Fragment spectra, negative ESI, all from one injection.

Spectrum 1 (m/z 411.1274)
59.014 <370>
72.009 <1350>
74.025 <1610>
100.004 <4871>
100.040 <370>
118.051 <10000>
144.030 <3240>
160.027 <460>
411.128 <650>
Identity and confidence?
[M-H]- of C15H20N6O8, probably N6-Threonylcarbamoyladenosine, CC(O)C(NC(=O)Nc1ncnc2c1ncn2C1OC(CO)C(O)C1O)C(=O)O. Likely class: Purine nucleosides.
Possible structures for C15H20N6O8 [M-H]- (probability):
- N6-Threonylcarbamoyladenosine, CC(O)C(NC(=O)Nc1ncnc2c1ncn2C1OC(CO)C(O)C1O)C(=O)O, p=0.86
- not listed, p=0.14

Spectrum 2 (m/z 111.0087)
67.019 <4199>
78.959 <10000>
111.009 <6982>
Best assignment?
Precursor loses CO2 to 67.019. C5H3O3-; most likely C5H4O3 as [M-H]-. No structure assigned.

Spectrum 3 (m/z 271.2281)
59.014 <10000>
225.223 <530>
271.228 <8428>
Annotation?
Assigned ions: 225.223 C15H29O-, 59.014 C2H3O2-. Ion formula probably C16H31O3-.

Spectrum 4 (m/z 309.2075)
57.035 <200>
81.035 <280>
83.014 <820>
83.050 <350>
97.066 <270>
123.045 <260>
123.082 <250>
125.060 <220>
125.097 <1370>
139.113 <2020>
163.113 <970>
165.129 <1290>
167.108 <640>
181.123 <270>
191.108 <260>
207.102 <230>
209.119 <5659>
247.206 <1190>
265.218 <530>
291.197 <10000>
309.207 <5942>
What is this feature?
Precursor loses H2O to 291.197. C18H29O4-; most likely C18H30O4 as [M-H]-. No structure assigned. Likely class: Fatty Acyls.

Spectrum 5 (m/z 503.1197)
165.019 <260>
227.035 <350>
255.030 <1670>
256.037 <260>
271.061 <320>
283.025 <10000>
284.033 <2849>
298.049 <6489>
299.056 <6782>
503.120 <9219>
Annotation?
Tentatively Rhamnocitrin 3-(6''-acetylglucoside), COc1cc(O)c2c(=O)c(OC3OC(COC(C)=O)C(O)C(O)C3O)c(-c3ccc(O)cc3)oc2c1 or a related isomer (C24H24O12, [M-H]-). Likely class: Flavonoids.
Possible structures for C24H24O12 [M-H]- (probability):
- Rhamnocitrin 3-(6''-acetylglucoside), COc1cc(O)c2c(=O)c(OC3OC(COC(C)=O)C(O)C(O)C3O)c(-c3ccc(O)cc3)oc2c1, p=0.05
- COc1ccc(-c2oc3cc(O)cc(O)c3c(=O)c2OC2OC(COC(C)=O)C(O)C(O)C2O)cc1 (in silico), p=0.05
- COc1ccc(-c2oc3cc(OC4OC(COC(C)=O)C(O)C(O)C4O)cc(O)c3c(=O)c2O)cc1, p=0.04
- not listed, p=0.86

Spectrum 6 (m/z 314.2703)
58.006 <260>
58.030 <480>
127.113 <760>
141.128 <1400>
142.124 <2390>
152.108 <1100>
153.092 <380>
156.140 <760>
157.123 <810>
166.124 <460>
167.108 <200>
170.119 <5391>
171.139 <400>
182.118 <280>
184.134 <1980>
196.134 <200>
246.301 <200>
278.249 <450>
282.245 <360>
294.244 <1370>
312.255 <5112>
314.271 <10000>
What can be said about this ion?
Tentatively 9,10-dihydroxyoctadecanamide, CCCCCCCCC(O)C(O)CCCCCCCC(N)=O or a related isomer (C18H37NO3, [M-H]-).
Possible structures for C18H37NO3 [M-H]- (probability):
- 9,10-dihydroxyoctadecanamide, CCCCCCCCC(O)C(O)CCCCCCCC(N)=O, p=0.64
- not listed, p=0.36

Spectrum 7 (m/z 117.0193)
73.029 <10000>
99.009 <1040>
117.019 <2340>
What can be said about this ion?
Precursor loses H2O to 99.009, CO2 to 73.029. Assigned ions: 99.009 C4H3O3-, 73.029 C3H5O2-. [M-H]- of C4H6O4, probably Succinic acid, O=C(O)CCC(=O)O.
Possible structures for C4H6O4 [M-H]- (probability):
- Succinic acid, O=C(O)CCC(=O)O, p=0.72
- not listed, p=0.28

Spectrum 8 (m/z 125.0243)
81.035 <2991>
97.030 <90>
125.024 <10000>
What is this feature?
Precursor loses CO2 to 81.035. C6H5O3-; most likely C6H6O3 as [M-H]-. No structure assigned.
Possible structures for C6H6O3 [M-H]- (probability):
- 4-Hydroxy-6-methyl-2-pyrone, Cc1cc(O)cc(=O)o1, p=0.16
- 5-Methyl-2-furancarboxylic acid, Cc1ccc(C(=O)O)o1, p=0.06
- 4-methylfuran-2-carboxylic acid, Cc1coc(C(=O)O)c1, p=0.04
- 2-hydroxy-3-methyl-4H-pyran-4-one, Cc1c(O)ccoc1=O, p=0.03
- Cc1cc(=O)occ1O (in silico), p=0.03
- not listed, p=0.68

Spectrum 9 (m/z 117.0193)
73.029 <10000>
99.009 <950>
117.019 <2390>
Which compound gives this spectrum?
Precursor loses CO2 to 73.029. Fragment formulas: 99.009 C4H3O3-, 73.029 C3H5O2-. [M-H]- of C4H6O4, probably Succinic acid, O=C(O)CCC(=O)O.
Possible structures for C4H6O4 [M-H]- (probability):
- Succinic acid, O=C(O)CCC(=O)O, p=0.72
- not listed, p=0.28

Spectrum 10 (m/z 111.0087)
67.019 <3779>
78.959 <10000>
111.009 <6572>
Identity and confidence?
Precursor loses CO2 to 67.019. C5H3O3-; most likely C5H4O3 as [M-H]-. No structure assigned.

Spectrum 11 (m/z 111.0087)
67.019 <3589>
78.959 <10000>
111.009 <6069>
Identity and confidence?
Precursor loses CO2 to 67.019. C5H3O3-; most likely C5H4O3 as [M-H]-. No structure assigned. Much of the strong signal is not assigned to this ion.

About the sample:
Instrument: Q Exactive Orbitrap
